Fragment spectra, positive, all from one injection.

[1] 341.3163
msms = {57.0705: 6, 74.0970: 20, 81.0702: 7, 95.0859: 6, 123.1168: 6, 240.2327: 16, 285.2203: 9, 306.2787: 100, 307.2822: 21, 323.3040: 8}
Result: Precursor loses H2O + NH3 to 306.2787. Fragment formulas: 306.2787 C20H36NO+, 240.2327 C15H30NO+, 81.0702 C6H9+, 74.0970 C4H12N+. Tentatively the lipid FA 18:1;O amide of ethylenediamine (C20H40N2O2, [M+H]+). Observed at 401 s.

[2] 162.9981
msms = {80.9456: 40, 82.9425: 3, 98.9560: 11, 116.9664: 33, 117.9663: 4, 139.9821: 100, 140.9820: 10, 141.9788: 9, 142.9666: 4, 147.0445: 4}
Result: Likely inorganic or metal-containing ion. Observed at 401 s.

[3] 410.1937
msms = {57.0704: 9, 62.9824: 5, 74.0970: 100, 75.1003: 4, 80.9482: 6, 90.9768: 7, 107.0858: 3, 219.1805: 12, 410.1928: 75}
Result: Ion C22H29NNaO5+, likely [M+Na]+ of C22H29NO5; structure open. This ion alone may not settle the call. Observed at 405 s.

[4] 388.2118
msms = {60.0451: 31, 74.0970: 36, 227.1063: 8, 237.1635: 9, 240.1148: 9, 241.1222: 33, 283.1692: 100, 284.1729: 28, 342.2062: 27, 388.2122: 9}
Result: Precursor loses CH2O2 to 342.2062. Ion C22H30NO5+, likely [M+H]+ of C22H29NO5; structure open. Likely class: Prenol lipids. Observed at 406 s.

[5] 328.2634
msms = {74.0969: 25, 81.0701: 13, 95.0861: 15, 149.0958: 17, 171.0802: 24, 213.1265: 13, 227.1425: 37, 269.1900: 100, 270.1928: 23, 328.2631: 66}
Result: Precursor loses C3H9N to 269.1900. Best ion formula, uncertain: C22H34NO+. This ion alone may not settle the call. Observed at 408 s.

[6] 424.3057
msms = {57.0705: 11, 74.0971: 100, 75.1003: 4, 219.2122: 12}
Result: Best ion formula, uncertain: C24H42NO5+. Observed at 409 s.

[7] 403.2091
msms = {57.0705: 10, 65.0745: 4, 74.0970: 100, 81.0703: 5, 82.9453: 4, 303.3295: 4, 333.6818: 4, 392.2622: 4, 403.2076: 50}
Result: The ion is C21H32NaO6+. A better scan would help confirm this. Much of the strong signal is not assigned to this ion. Observed at 409 s.

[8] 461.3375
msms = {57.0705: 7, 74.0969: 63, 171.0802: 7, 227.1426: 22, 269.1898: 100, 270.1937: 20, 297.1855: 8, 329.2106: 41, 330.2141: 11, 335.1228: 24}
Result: Best ion formula, uncertain: C27H45N2O4+. Observed at 410 s.

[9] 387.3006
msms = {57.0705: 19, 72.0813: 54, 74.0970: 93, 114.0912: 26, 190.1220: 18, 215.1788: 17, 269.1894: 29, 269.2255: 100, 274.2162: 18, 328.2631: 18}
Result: Best ion formula, uncertain: C24H39N2O2+. This ion alone may not settle the call. Observed at 411 s.

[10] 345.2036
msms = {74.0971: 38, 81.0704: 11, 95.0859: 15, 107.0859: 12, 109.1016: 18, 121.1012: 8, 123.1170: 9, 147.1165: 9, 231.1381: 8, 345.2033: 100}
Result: Ion C19H30NaO4+, likely [M+Na]+ of C19H30O4; structure open. This ion alone may not settle the call. Observed at 412 s.

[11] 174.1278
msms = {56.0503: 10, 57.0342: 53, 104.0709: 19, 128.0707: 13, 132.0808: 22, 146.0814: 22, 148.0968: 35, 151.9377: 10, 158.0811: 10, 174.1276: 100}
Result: Precursor loses C3H6 to 132.0808. Main product ions: 132.0808 C9H10N+, 56.0503 C3H6N+. Best ion formula, uncertain: C12H16N+. Observed at 413 s.

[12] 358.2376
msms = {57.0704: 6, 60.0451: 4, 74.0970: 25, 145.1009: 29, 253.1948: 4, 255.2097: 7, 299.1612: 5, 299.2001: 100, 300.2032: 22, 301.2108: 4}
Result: Main product ions: 299.2001 C20H27O2+, 253.1948 C19H25+, 145.1009 C11H13+, 74.0970 C4H12N+, 60.0451 C2H6NO+, 57.0704 C4H9+. Best ion formula, uncertain: C22H32NO3+. Observed at 415 s.

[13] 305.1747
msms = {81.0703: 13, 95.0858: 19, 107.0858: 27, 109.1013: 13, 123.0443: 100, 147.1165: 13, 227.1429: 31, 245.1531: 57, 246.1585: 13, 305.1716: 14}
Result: Precursor loses C2H4O2 to 245.1531. Ion C18H25O4+, likely [M+H]+ of C18H24O4; structure open. Observed at 415 s.
Possible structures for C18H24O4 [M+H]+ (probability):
  COC(=O)C1(C)CCCC2(C)C3CCC(=O)C=C3C(=O)CC12 (in silico) 0.19
  CC(=O)OC1CCC(C)(C)C2CC(=O)C(c3ccoc3)C12C 0.03
  something else 0.78

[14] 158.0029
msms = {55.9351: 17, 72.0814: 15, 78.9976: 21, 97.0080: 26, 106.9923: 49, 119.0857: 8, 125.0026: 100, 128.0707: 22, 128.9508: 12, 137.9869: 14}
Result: No annotation. Observed at 416 s.

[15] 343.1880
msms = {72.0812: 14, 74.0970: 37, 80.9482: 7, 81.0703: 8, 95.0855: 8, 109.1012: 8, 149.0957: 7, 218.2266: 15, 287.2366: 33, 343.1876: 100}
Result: The ion is C19H28NaO4+. This ion alone may not settle the call. Observed at 417 s.

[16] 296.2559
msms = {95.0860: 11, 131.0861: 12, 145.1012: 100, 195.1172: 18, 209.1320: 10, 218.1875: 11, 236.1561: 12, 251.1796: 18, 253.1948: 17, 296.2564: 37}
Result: The ion is C16H35NNaO2+. This ion alone may not settle the call. Observed at 417 s.

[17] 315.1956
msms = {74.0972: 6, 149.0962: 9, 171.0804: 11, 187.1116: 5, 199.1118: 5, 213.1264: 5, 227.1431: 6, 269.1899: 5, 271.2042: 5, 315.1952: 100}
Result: Precursor loses CH2O2 to 269.1899. Ion C20H27O3+, likely [M+H]+ of C20H26O3; structure open. Likely class: Prenol lipids. A better scan would help confirm this. Observed at 418 s.
Possible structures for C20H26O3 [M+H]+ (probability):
  CC(C)c1ccc2c(c1)C(=O)CC1C(C)(C(=O)O)CCCC21C 0.11
  12-Oxograndiflorenic acid, C=C1CC23CCC4C(C)(C(=O)O)CCCC4(C)C2=CC(=O)C1C3 0.06
  CC(C)c1ccc2c(c1)C(=O)CC1C(C)(OC=O)CCCC21C 0.05
  something else 0.78

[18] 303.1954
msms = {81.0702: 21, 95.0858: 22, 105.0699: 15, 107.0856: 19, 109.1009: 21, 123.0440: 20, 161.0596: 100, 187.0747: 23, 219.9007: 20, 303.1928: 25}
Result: Ion C19H27O3+, likely [M+H]+ of C19H26O3; structure open. A better scan would help confirm this. Observed at 419 s.

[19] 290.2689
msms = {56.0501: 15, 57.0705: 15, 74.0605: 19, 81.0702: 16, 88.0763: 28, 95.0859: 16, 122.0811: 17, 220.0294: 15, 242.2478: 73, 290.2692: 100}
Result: Fragment formulas: 242.2478 C15H32NO+, 122.0811 C4H12NO3+, 88.0763 C4H10NO+, 74.0605 C3H8NO+. Ion C16H36NO3+, likely [M+H]+ of C16H35NO3; structure open. Likely class: Organonitrogen compounds. Observed at 419 s.
Possible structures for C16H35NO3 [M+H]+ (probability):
  N,N-bis(2-hydroxyethyl)dodecan-1-amine oxide, CCCCCCCCCCCC[N+]([O-])(CCO)CCO 0.49
  something else 0.51

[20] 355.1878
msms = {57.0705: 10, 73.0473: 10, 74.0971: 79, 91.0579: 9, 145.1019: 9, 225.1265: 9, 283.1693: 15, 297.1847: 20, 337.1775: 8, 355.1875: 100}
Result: Precursor loses H2O to 337.1775. The ion is C20H28NaO4+. A better scan would help confirm this. Observed at 420 s.

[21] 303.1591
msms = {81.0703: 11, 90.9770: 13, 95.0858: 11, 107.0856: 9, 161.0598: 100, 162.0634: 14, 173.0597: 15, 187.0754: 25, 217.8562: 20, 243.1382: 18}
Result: Precursor loses C2H4O2 to 243.1382. Ion C18H23O4+, likely [M+H]+ of C18H22O4; structure open. Observed at 421 s.
Possible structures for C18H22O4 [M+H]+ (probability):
  COC(=O)C1(C)CCCC2(C)c3ccc(O)cc3C(=O)CC12 0.10
  COC(=O)C1(C)CCCC2(C)c3cc(O)c(O)cc3C=CC12 0.08
  COC(=O)C1(C)CCCC2(C)c3cc(O)ccc3C(=O)CC12 (in silico) 0.03
  something else 0.79

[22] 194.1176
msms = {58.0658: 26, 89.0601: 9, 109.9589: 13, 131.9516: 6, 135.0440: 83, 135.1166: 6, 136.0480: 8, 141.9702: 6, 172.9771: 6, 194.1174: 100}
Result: Precursor loses C3H9N to 135.0440. Best ion formula, uncertain: C11H16NO2+. Observed at 422 s.
Possible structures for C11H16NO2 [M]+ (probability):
  (3-carboxyphenyl)methyl-trimethylazanium, C[N+](C)(C)Cc1cccc(C(=O)O)c1 0.47
  (4-carboxyphenyl)methyl-trimethylazanium, C[N+](C)(C)Cc1ccc(C(=O)O)cc1 0.05
  something else 0.48

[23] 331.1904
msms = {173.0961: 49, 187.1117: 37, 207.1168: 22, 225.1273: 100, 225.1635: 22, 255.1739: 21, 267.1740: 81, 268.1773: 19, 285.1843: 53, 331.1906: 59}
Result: Precursor loses CH2O2 to 285.1843, CH2O2 + H2O to 267.1740. Ion C20H27O4+, likely [M+H]+ of C20H26O4; structure open. Observed at 422 s.

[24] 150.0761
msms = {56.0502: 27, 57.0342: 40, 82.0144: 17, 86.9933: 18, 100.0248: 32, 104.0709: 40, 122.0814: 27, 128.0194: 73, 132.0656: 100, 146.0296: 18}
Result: Precursor loses H2O to 132.0656, CO to 122.0814, CH2O2 to 104.0709, C5H8 to 82.0144. Main product ions: 132.0656 C5H10NO3+, 104.0709 C4H10NO2+, 57.0342 C3H5O+, 56.0502 C3H6N+. Ion C5H12NO4+, likely [M+H]+ of C5H11NO4; structure open. Observed at 423 s.

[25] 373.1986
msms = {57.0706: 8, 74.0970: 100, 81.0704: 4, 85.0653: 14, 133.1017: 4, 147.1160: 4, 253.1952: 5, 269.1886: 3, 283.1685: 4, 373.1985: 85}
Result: The ion is C20H30NaO5+. A better scan would help confirm this. Much of the strong signal is not assigned to this ion. Observed at 425 s.

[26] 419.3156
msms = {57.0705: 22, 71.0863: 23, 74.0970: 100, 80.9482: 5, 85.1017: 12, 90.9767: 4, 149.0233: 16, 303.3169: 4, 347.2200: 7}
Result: Fragments: 149.0233 C8H5O3+, 71.0863 C5H11+, 57.0705 C4H9+. Ion C26H43O4+, likely [M+H]+ of C26H42O4; structure open. Much of the strong signal is not assigned to this ion. Observed at 425 s.

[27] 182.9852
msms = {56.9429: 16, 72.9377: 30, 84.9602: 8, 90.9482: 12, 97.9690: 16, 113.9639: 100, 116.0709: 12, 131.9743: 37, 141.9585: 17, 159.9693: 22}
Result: Likely inorganic or metal-containing ion. Observed at 427 s.

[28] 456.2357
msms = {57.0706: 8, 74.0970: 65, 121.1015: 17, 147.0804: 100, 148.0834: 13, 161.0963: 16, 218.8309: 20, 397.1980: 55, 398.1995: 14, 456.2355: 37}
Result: Best ion formula, uncertain: C24H35NNaO6+. This ion alone may not settle the call. Observed at 427 s.

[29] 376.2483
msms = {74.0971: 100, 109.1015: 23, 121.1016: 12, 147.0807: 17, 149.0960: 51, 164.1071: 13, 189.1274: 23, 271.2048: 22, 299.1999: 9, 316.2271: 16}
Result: Precursor loses C2H4O2 to 316.2271. Assigned ions: 189.1274 C13H17O+, 149.0960 C10H13O+, 147.0807 C10H11O+, 109.1015 C8H13+. Best ion formula, uncertain: C22H34NO4+. Observed at 431 s.

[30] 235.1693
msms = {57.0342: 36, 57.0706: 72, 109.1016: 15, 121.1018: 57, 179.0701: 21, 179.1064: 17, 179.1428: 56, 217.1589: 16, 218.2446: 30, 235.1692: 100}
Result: Precursor loses H2O to 217.1589, C4H8 to 179.1064. Assigned ions: 179.1428 C12H19O+, 57.0706 C4H9+, 57.0342 C3H5O+. Ion C15H23O2+, likely [M+H]+ of C15H22O2; structure open. Observed at 432 s.

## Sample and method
Source given for the study: environmental samples
Mass spectrometer: Q Exactive HF
Preparation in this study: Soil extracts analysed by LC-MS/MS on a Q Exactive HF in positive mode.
Sample metadata: material: forest soil; method: positive mode LC-MS/MS, Q Exactive HF; setting: forest
Data set: Tuebingen Forest Soil Meta-Metabolome
Tags: Soil, Meta-Metabolome
